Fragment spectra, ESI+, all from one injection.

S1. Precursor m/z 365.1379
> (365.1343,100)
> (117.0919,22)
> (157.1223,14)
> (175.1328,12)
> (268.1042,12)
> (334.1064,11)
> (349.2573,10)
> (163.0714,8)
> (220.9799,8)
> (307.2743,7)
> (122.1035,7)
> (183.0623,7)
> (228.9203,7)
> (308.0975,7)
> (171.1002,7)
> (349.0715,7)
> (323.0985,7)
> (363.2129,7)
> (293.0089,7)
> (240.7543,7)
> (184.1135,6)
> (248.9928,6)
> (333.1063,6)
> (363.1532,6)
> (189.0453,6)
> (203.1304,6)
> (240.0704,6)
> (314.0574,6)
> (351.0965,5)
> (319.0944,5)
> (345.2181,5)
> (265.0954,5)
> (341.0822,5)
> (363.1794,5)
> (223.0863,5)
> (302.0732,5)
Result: Neutral losses: C2H6O to 319.0944. By mass alone: 117.0919 C6H13O2+. Elutes at 5.3 min.

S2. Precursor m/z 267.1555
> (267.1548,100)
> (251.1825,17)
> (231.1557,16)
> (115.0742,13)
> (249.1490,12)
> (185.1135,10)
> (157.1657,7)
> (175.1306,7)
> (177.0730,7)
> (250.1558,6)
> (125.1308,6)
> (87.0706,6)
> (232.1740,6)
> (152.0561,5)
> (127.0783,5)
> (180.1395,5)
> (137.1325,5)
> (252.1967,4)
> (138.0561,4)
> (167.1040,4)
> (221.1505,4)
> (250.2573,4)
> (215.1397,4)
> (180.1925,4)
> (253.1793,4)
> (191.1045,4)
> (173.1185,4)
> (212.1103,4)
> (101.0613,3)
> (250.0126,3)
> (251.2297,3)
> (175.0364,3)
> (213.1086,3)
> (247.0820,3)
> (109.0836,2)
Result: Neutral losses: CH2O2 to 221.1505. By mass alone: 137.1325 C10H17+. Elutes at 5.4 min.

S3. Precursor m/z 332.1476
> (149.0589,100) (C9H9O2+ from *CCOC(=O)c1ccccc1)
> (150.0639,4)
> (105.0340,4) (C7H5O+ benzoyl)
> (315.1272,2)
Result: Likely Diethylene glycol dibenzoate, O=C(OCCOCCOC(=O)c1ccccc1)c1ccccc1 (C18H18O5, [M+NH4]+). This scan alone may not settle the call. Elutes at 5.6 min.
Chance of each structure for C18H18O5 [M+NH4]+: 72% Diethylene glycol dibenzoate, O=C(OCCOCCOC(=O)c1ccccc1)c1ccccc1; 28% none of these

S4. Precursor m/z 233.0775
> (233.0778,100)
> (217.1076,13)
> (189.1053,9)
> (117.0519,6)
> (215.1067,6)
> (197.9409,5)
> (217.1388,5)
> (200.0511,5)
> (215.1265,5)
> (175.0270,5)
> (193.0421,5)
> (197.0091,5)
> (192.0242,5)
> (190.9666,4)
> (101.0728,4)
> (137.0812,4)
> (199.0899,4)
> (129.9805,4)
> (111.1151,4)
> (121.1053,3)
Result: Tentative composition C11H14NaO4+. This scan alone may not settle the call. Elutes at 5.8 min.

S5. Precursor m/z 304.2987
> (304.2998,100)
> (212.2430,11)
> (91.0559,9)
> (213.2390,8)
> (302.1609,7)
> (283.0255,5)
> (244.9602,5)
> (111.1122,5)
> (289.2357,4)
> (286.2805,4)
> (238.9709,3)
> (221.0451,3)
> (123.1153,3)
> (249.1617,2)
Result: Ion formula C21H38N+; adduct and structure open. Elutes at 5.9 min.

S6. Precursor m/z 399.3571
> (296.2942,100) (C19H38NO+)
> (297.2973,18)
> (399.3560,18) (C23H47N2O3+ precursor)
> (298.3019,2)
Result: Likely pendecamaine, CCCCCCCCCCCCCCCC(=O)NCCC[N+](C)(C)CC(=O)[O-] or a close isomer (C23H46N2O3, [M+H]+). Class: Carboxylic acids and derivatives. Elutes at 6.0 min.
Chance of each structure for C23H46N2O3 [M+H]+: 80% pendecamaine, CCCCCCCCCCCCCCCC(=O)NCCC[N+](C)(C)CC(=O)[O-]; 20% none of these

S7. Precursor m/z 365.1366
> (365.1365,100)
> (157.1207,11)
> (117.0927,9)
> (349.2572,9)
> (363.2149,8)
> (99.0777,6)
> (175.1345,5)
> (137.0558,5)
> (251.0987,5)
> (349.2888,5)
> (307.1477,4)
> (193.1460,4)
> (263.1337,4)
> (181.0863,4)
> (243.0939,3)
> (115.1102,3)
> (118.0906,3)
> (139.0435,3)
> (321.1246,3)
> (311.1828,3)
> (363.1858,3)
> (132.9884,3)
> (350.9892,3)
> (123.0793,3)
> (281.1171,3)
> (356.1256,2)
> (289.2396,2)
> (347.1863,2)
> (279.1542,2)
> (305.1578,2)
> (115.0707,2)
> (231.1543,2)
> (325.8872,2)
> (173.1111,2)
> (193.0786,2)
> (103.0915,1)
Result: Tentative composition C20H22NaO5+. This scan alone may not settle the call. Elutes at 6.1 min.

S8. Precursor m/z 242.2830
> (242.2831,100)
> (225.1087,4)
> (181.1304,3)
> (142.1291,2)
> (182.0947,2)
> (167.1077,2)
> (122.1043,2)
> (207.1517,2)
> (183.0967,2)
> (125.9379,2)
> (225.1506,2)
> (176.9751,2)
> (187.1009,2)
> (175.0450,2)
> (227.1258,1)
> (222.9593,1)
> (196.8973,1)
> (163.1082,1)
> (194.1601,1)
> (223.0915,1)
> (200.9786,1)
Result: Tentative composition C16H36N+. This scan alone may not settle the call. Elutes at 6.3 min.

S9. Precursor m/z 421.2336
> (421.2310,100) (C18H39NaO7P+ precursor)
> (321.1453,20) (C12H27NaO6P+)
> (157.1239,4)
> (146.9834,4) (C4H4O4P+)
> (419.2385,3)
> (203.0431,2) (C6H13NaO4P+)
> (221.0540,2) (C6H15NaO5P+)
> (322.1483,2)
> (171.1374,2) (C10H19O2+)
> (259.8628,1)
> (337.1096,1)
> (217.0876,1)
> (147.9966,1)
> (405.2709,1)
> (139.0557,1)
> (385.0784,1)
> (129.0486,1)
> (233.0792,1) (C6H18O7P+)
> (243.1823,1)
> (115.1043,1)
> (320.1077,1)
> (215.1743,1)
> (187.0448,1)
> (214.9577,1)
> (383.2557,1)
> (276.0438,1)
> (419.1450,1)
> (321.1026,1)
> (164.9928,1) (C2H7NaO5P+)
> (262.0793,1)
> (175.1308,1)
> (361.0492,1)
> (296.9837,1)
> (407.2935,1)
> (340.8646,1)
> (277.0034,1)
Result: Tentatively Tri(butoxyethyl)phosphate, CCCCOCCOP(=O)(OCCOCCCC)OCCOCCCC (C18H39O7P, [M+Na]+). Class: Organic phosphoric acids and derivatives. Elutes at 6.3 min.
Chance of each structure for C18H39O7P [M+Na]+: 75% Tri(butoxyethyl)phosphate, CCCCOCCOP(=O)(OCCOCCCC)OCCOCCCC; 25% none of these

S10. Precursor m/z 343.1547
> (163.0751,100) (C10H11O2+)
> (105.0339,41) (C7H5O+)
> (106.0360,17)
> (341.1962,11)
> (245.1546,10) (C16H21O2+ (C4H2O3 lost))
> (309.2047,10)
> (297.3055,10)
> (139.1125,10) (C9H15O+)
> (341.2605,9)
> (178.9973,9)
> (245.1089,9)
> (269.1396,9)
> (283.2663,8)
> (259.1411,8)
> (304.1958,8)
> (155.1062,8) (C9H15O2+)
> (206.0729,8)
> (341.1743,8)
> (299.1830,8)
> (164.0780,8)
> (107.9690,7)
> (296.3082,6)
> (247.0844,6)
> (273.1677,6)
> (205.0868,5) (C12H13O3+)
> (207.1337,5)
> (241.0361,5)
> (239.1264,5) (C13H19O4+)
> (244.0370,5)
> (324.0109,4)
> (95.0851,4) (C7H11+)
Result: Likely Di(propylene glycol) dibenzoate, CC(COCC(C)OC(=O)c1ccccc1)OC(=O)c1ccccc1 or a close isomer (C20H22O5, [M+H]+). Elutes at 6.3 min.
Chance of each structure for C20H22O5 [M+H]+: 43% Di(propylene glycol) dibenzoate, CC(COCC(C)OC(=O)c1ccccc1)OC(=O)c1ccccc1; 8% 2-(2-benzoyloxypropoxy)propyl benzoate, CC(COC(=O)c1ccccc1)OCC(C)OC(=O)c1ccccc1; 6% 3-(3-benzoyloxypropoxy)propyl benzoate, O=C(OCCCOCCCOC(=O)c1ccccc1)c1ccccc1; 3% 3-(2-benzoyloxypropoxy)propyl benzoate, CC(COCCCOC(=O)c1ccccc1)OC(=O)c1ccccc1; 40% none of these

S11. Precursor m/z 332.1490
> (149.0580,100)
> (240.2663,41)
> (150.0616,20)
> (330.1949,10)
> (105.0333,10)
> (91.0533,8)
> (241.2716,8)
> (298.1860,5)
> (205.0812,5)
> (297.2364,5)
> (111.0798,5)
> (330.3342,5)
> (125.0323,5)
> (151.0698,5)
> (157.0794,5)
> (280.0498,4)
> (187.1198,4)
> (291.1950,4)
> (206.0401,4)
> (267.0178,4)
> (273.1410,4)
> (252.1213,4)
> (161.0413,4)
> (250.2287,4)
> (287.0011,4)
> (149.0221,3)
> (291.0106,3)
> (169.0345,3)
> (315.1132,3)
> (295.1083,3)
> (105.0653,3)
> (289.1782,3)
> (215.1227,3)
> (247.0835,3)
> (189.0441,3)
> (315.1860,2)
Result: Tentative composition C18H22NO5+. Elutes at 6.4 min.

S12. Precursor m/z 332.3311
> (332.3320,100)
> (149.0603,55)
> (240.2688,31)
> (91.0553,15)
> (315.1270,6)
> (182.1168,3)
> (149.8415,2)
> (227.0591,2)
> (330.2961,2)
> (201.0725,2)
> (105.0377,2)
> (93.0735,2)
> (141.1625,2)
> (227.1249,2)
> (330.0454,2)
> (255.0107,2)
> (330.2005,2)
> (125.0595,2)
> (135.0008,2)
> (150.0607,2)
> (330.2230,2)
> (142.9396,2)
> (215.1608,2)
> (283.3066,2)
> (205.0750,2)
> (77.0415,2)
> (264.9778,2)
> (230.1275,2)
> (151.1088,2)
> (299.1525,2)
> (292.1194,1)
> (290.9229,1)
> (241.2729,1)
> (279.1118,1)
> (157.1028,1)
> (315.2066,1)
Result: Ion formula C23H42N+; adduct and structure open. Elutes at 6.4 min.

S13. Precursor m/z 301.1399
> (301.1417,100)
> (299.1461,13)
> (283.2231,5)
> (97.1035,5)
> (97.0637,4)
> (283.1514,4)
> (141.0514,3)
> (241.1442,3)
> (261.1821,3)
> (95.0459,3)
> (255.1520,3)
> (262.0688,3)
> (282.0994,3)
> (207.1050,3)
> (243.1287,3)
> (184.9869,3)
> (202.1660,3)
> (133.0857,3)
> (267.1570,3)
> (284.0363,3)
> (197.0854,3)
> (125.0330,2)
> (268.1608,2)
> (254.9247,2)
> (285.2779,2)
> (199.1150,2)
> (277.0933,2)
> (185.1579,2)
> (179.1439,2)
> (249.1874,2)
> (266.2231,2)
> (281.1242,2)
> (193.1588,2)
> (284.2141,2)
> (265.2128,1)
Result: Tentative composition C16H22NaO4+. This scan alone may not settle the call. Elutes at 6.5 min.

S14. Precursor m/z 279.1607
> (149.0223,100) (C8H5O3+)
> (167.0334,28) (C8H7O4+)
> (150.0270,15)
> (218.1059,10)
> (205.0886,10)
> (163.0715,7)
> (235.1566,7)
> (121.0257,6)
> (95.0822,6)
> (173.0562,6)
> (150.0795,5)
> (197.0439,5)
> (204.0462,5)
> (129.0706,5) (C10H9+)
> (191.0639,5)
> (186.9218,5)
> (220.9341,5)
> (87.0428,5) (C4H7O2+)
> (117.0936,5)
> (139.1124,5) (C9H15O+)
> (261.9972,5)
> (191.1095,5)
> (277.1429,4)
> (277.2155,4)
> (224.1012,4)
> (149.0505,4)
> (187.0947,4)
> (195.1383,4)
> (221.1579,4)
> (238.0306,3)
> (234.1341,3)
> (259.1955,3)
> (277.1754,3)
> (230.9215,3)
> (223.0997,3)
> (221.1013,3)
Result: Likely formula C16H22O4 ([M+H]+, ion C16H23O4+). Class: Benzene and substituted derivatives. Elutes at 6.5 min.
Chance of each structure for C16H22O4 [M+H]+: 7% Diisobutyl phthalate, CC(C)COC(=O)c1ccccc1C(=O)OCC(C)C; 5% di-sec-butyl phthalate, CCC(C)OC(=O)c1ccccc1C(=O)OC(C)CC; 88% none of these

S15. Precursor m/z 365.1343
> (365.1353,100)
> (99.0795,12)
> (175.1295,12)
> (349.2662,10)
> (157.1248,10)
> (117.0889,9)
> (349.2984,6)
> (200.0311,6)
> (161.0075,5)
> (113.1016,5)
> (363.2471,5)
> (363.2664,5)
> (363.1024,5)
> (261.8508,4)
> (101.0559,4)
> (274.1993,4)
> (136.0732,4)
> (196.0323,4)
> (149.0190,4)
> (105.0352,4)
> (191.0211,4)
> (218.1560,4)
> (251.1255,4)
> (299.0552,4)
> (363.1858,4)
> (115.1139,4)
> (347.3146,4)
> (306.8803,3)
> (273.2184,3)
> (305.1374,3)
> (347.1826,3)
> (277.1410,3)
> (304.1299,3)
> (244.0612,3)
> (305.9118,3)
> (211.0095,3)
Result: Tentative composition C20H22NaO5+. This ion alone may not settle the call. Elutes at 6.6 min.

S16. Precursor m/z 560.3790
> (560.3797,100) (C29H54NO9+ precursor)
> (103.0392,22) (C4H7O3+)
> (543.3510,13) (C29H51O9+ (NH3 lost))
> (247.2048,12) (C17H27O+)
> (131.0691,9) (C6H11O3+)
> (544.3590,7) (C29H52O9+•)
> (291.2303,7) (C19H31O2+)
> (179.1055,7) (C11H15O2+)
> (417.2097,6) (C20H33O9+)
> (165.0871,5)
> (177.0920,5) (C11H13O2+)
> (285.1726,5) (C18H23NO2+•)
> (338.1048,4)
> (418.2140,3)
> (254.1489,3)
> (107.0848,3) (C8H11+)
> (241.1299,3) (C12H19NO4+•)
> (119.0767,3)
> (459.2707,3)
> (342.8753,3)
> (371.1634,3)
> (253.1405,3)
> (337.1064,3)
> (434.0729,3)
> (115.0743,3) (C6H11O2+)
> (121.0644,2) (C8H9O+)
> (148.0694,2)
> (149.0953,2) (C10H13O+)
> (166.0924,2)
> (109.0650,2) (C7H9O+)
> (242.1331,2)
> (433.2586,2)
> (175.0996,2)
> (349.0575,2)
> (400.2570,2)
> (192.0901,2)
Result: Tentative composition C29H54NO9+. Elutes at 6.7 min.

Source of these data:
Instrument: maXis
Preparation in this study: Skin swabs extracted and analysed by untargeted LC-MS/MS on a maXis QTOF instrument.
Sample metadata: run type: pooled QC
Dataset: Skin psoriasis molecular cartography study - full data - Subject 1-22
